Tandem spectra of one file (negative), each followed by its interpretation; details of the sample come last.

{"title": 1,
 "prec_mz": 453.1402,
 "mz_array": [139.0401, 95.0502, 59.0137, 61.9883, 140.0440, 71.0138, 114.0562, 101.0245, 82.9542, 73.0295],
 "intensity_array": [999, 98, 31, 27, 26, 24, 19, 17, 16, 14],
 "assignment": ["C7H7O3-", "C6H7O-", "", "", "", "", "", "", "", ""]}
Ion formula probably C21H25O11-. (p = 0.89). Energy setting: 27.5.

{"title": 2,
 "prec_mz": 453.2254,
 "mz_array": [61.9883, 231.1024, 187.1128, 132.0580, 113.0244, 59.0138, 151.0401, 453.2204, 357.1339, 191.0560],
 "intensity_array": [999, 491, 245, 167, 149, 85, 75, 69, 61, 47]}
Small ions: 113.0244 C5H5O3-, 59.0138 C2H3O2-. Formula candidates: C22H33N2O8- 0.16. Energy setting: 27.5.

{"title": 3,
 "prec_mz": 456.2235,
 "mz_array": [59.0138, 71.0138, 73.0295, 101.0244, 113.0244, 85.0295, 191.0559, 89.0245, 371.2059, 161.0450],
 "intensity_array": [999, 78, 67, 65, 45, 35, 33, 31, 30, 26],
 "assignment": ["C2H3O2-", "C3H3O2-", "C3H5O2-", "C4H5O3-", "C5H5O3-", "", "", "", "", ""]}
Ion formula probably C22H34NO9-. (p = 0.76). Energy setting: 27.5.

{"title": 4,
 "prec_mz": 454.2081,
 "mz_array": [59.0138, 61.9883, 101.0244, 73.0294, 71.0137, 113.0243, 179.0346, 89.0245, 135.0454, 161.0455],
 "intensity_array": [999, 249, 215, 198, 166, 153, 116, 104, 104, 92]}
Formula candidates: C22H32NO9- 0.89. If C22H32NO9-: main product ions: 179.0346 C9H7O4-, 161.0455 C6H9O5-, 135.0454 C8H7O2-, 113.0243 C5H5O3-, 101.0244 C4H5O3-, 89.0245 C3H5O3-, 73.0294 C3H5O2-, 71.0137 C3H3O2-, 59.0138 C2H3O2-. Energy setting: 27.5.

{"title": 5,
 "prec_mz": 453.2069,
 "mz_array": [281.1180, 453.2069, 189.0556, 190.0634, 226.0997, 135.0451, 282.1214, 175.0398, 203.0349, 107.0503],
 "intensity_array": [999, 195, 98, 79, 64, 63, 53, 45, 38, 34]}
Formula candidates: C30H29O4- 0.79; C22H33N2O6S- 0.21. If right, neutral C30H30O4, [M-H]-. If C30H29O4-: fragments: 281.1180 C18H17O3-, 189.0556 C11H9O3-, 175.0398 C10H7O3-, 135.0451 C8H7O2-. Energy setting: 27.5.

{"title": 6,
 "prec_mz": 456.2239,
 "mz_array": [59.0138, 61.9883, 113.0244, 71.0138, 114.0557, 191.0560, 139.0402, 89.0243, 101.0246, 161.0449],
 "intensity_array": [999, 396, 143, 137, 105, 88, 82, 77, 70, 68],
 "assignment": ["C2H3O2-", "", "C5H5O3-", "C3H3O2-", "C5H8NO2-", "C7H11O6-", "C7H7O3-", "C3H5O3-", "C4H5O3-", "C6H9O5-"]}
Ion formula probably C22H34NO9-. (p = 0.76). Energy setting: 27.5.

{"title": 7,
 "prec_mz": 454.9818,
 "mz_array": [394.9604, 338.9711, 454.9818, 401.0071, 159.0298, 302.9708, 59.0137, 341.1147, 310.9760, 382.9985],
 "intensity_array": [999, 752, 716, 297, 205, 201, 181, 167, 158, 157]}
Losses from the precursor: C2H4O2 to 394.9604. Small ions: 59.0137 C2H3O2-. Formula candidates: C11H11N4O12S2- 0.11. Energy setting: 27.5.

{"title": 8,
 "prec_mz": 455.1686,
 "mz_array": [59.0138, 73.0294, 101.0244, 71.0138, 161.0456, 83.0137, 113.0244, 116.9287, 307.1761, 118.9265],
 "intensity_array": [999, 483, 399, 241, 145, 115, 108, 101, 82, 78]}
Formula candidates: C18H32O11P- 0.51. If C18H32O11P-: main product ions: 307.1761 C14H27O7-, 161.0456 C6H9O5-, 113.0244 C5H5O3-, 101.0244 C4H5O3-, 83.0137 C4H3O2-, 73.0294 C3H5O2-, 71.0138 C3H3O2-, 59.0138 C2H3O2-. Energy setting: 27.5.

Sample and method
Study organism: Stemona japonica
Instrument: Q Exactive
Title: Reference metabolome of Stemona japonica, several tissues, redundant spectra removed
